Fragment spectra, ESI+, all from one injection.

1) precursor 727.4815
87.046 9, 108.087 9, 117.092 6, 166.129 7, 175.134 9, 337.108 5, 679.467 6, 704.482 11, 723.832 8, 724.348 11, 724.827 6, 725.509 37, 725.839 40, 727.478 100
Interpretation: Low-mass fragments fit 87.046 C4H7O2+. Elutes at 578 s.

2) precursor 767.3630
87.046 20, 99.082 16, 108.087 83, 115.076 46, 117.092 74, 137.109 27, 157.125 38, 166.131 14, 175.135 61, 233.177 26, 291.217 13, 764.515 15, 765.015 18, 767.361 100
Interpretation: Low-mass fragments fit 137.109 C8H13N2+, 99.082 C6H11O+. Elutes at 578 s.

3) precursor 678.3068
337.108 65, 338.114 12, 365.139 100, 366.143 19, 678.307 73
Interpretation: Ranked ion formulas (unconfirmed): C41H44NO8+ (94% of fragment height). Elutes at 583 s.

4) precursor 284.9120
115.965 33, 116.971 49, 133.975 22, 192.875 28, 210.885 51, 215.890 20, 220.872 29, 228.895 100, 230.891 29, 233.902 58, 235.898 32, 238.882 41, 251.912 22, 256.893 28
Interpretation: Likely inorganic or metal-containing ion. Confidence 0.80. Elutes at 602 s.

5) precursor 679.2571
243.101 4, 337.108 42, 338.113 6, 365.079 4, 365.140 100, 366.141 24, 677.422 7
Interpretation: Ranked ion formulas (unconfirmed): C33H43O15+ (91% of fragment height). Elutes at 613 s.

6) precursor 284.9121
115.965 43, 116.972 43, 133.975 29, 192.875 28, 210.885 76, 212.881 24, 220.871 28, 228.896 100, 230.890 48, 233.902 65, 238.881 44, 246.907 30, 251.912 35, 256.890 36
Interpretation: Likely inorganic or metal-containing ion. Confidence 0.80. Elutes at 630 s.

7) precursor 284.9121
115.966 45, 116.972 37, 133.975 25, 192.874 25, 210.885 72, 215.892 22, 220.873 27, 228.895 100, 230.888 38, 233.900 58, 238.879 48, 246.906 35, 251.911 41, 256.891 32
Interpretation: Likely inorganic or metal-containing ion. Confidence 0.80. Elutes at 662 s.

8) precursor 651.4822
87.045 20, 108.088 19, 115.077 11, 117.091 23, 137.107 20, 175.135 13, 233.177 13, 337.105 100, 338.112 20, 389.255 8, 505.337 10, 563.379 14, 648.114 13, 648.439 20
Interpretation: Low-mass fragments fit 115.077 C6H11O2+, 87.045 C4H7O2+. Elutes at 669 s.

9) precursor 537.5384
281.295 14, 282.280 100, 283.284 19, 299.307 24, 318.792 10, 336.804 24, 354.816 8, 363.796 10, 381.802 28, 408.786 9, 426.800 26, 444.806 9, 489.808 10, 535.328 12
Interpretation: [M+H]+ of C34H68N2O2; a weak lead is N-[2-(hexadecanoylamino)ethyl]hexadecanamide, CCCCCCCCCCCCCCCC(=O)NCCNC(=O)CCCCCCCCCCCCCCC or something close to it. Class: Fatty Acyls. Confidence 0.65. Elutes at 678 s.
Peak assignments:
- m/z 299.307 C18H39N2O+
- m/z 282.280 C18H36NO+
- m/z 281.295 C18H37N2+
Chance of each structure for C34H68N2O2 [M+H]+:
- N-[2-(hexadecanoylamino)ethyl]hexadecanamide, CCCCCCCCCCCCCCCC(=O)NCCNC(=O)CCCCCCCCCCCCCCC 65%
- none of these 35%

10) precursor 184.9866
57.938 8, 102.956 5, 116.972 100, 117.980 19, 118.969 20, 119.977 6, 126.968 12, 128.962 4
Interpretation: Likely inorganic or metal-containing ion. Confidence 0.80. Elutes at 683 s.

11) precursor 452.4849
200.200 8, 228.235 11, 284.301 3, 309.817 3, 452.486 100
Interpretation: [M+H]+ of C30H61NO; a weak lead is N-octadecyldodecanamide, CCCCCCCCCCCCCCCCCCNC(=O)CCCCCCCCCCC or something close to it. A better scan would help confirm this. Confidence 0.64. Elutes at 692 s.
Peak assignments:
- m/z 452.486 C30H62NO+ precursor
- m/z 228.235 C14H30NO+
- m/z 200.200 C12H26NO+
Chance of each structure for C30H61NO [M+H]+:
- N-octadecyldodecanamide, CCCCCCCCCCCCCCCCCCNC(=O)CCCCCCCCCCC 64%
- none of these 36%

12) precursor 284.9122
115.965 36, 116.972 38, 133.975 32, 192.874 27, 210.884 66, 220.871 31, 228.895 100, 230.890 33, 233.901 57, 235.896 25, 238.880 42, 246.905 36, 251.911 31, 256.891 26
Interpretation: Likely inorganic or metal-containing ion. Confidence 0.80. Elutes at 695 s.

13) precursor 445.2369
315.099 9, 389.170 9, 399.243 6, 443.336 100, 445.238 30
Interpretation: Tentative composition C20H39NaO7P+. This ion alone may not settle the call. Much of the strong signal is not assigned to this ion. Elutes at 698 s.

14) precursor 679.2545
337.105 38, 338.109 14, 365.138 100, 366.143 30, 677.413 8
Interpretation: Ranked ion formulas (unconfirmed): C40H39O10+ (90% of fragment height). Elutes at 716 s.

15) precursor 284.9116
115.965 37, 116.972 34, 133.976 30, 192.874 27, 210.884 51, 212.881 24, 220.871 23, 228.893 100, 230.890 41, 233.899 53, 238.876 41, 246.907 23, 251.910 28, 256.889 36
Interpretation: Likely inorganic or metal-containing ion. Confidence 0.80. Elutes at 725 s.

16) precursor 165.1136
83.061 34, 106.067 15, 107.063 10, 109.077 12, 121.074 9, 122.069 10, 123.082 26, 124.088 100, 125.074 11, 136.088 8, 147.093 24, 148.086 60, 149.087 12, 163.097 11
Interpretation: Tentative composition C8H13N4+. A better scan would help confirm this. Confidence 0.89. Elutes at 730 s.
Peak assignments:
- m/z 148.086 C8H10N3+
- m/z 136.088 C7H10N3+
- m/z 124.088 C6H10N3+
- m/z 109.077 C6H9N2+
- m/z 83.061 C4H7N2+

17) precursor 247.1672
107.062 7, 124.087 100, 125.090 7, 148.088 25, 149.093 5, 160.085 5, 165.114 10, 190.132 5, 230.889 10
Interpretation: Tentative composition C12H19N6+. Confidence 0.74. Elutes at 732 s.
Peak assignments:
- m/z 165.114 C8H13N4+
- m/z 148.088 C8H10N3+
- m/z 124.087 C6H10N3+
- m/z 107.062 C6H7N2+

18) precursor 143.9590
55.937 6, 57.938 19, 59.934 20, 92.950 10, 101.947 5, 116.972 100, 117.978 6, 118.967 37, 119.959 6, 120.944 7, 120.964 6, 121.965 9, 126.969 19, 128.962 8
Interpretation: Likely inorganic or metal-containing ion. Confidence 0.80. Elutes at 733 s.

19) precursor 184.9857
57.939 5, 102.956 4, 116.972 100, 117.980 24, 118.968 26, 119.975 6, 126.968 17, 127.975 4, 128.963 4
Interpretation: Likely inorganic or metal-containing ion. Confidence 0.80. Elutes at 733 s.

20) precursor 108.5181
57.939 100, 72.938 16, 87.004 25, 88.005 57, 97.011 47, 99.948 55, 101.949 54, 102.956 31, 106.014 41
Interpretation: Likely inorganic or metal-containing ion. A better scan would help confirm this. Confidence 0.78. Elutes at 734 s.

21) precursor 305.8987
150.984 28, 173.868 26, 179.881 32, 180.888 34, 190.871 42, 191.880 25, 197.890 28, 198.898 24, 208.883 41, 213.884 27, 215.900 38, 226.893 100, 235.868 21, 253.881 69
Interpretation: Likely inorganic or metal-containing ion. Confidence 0.80. Elutes at 743 s.

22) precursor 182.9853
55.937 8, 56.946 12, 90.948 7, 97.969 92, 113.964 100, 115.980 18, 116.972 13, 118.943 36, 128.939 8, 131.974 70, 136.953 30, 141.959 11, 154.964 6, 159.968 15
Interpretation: Likely inorganic or metal-containing ion. Confidence 0.80. Elutes at 745 s.

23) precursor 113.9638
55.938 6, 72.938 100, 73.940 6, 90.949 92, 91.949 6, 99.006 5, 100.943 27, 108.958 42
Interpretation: Likely inorganic or metal-containing ion. Confidence 0.80. Elutes at 746 s.

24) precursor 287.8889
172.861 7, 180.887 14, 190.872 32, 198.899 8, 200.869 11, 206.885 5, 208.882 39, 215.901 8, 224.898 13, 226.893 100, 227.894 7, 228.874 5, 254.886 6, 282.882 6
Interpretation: Likely inorganic or metal-containing ion. Confidence 0.80. Elutes at 747 s.

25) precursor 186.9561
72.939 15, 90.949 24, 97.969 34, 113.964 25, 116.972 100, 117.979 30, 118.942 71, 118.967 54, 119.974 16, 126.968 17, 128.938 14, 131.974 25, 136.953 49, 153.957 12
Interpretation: Likely inorganic or metal-containing ion. Confidence 0.80. Elutes at 748 s.

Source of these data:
Species: Homo sapiens
Instrument: maXis
Preparation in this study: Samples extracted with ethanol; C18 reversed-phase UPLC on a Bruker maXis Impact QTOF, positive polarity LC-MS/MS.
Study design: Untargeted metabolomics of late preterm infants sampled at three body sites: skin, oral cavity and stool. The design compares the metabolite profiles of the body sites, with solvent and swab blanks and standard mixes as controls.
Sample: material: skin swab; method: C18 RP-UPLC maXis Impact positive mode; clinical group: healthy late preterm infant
